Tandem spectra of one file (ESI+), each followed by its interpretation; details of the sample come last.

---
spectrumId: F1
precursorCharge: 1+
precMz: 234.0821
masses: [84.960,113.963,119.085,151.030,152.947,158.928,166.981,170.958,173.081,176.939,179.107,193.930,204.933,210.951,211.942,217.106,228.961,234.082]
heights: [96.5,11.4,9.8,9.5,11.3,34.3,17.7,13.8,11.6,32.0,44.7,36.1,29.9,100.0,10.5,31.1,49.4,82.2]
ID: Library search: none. No confident formula. tR 222 s.

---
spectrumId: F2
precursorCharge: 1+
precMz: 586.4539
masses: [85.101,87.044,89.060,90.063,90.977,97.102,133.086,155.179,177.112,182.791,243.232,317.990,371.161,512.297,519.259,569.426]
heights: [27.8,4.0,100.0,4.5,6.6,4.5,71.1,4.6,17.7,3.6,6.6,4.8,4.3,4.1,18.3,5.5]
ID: Tentatively CCCCCCCCCCCOCCOCCOCCOCCOCCOCCOCCOCCOCCO or a related isomer (C29H60O10, [M+NH4]+). Class: Organooxygen compounds. Confidence 0.52. tR 320 s.
Structure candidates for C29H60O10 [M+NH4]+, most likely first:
CCCCCCCCCCCOCCOCCOCCOCCOCCOCCOCCOCCOCCO (0.40)
something else (0.60)

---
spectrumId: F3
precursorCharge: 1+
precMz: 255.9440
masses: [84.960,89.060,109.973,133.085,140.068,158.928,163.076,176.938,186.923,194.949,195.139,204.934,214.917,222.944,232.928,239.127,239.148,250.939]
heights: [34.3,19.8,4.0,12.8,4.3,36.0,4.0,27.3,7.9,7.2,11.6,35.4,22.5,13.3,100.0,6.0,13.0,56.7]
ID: Likely inorganic or metal-containing ion. Confidence 0.80. tR 272 s.

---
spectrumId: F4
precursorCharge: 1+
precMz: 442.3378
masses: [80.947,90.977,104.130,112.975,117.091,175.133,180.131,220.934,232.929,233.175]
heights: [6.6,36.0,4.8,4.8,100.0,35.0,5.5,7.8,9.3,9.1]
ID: [M+NH4]+ of C21H44O8; best candidate, uncertain: PPG (7), CC(O)COC(C)COC(C)COC(C)COC(C)COC(C)COC(C)CO. A better scan would help confirm this. Confidence 0.69. tR 275 s.
Structure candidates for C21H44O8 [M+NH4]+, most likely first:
PPG (7), CC(O)COC(C)COC(C)COC(C)COC(C)COC(C)COC(C)CO (0.69)
CC(O)COCC(C)OCC(C)OCC(C)OCC(C)OCC(C)OCC(C)O (0.04)
something else (0.27)

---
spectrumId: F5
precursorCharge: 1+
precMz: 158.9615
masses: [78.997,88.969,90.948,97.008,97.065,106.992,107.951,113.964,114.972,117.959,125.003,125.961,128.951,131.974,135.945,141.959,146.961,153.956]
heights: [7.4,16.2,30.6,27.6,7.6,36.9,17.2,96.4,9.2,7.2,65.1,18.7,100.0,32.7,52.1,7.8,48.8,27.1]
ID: Likely inorganic or metal-containing ion. Confidence 0.80. tR 234 s.

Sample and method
Acquired on: Q Exactive
Method: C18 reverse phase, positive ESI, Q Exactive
Run type: blank
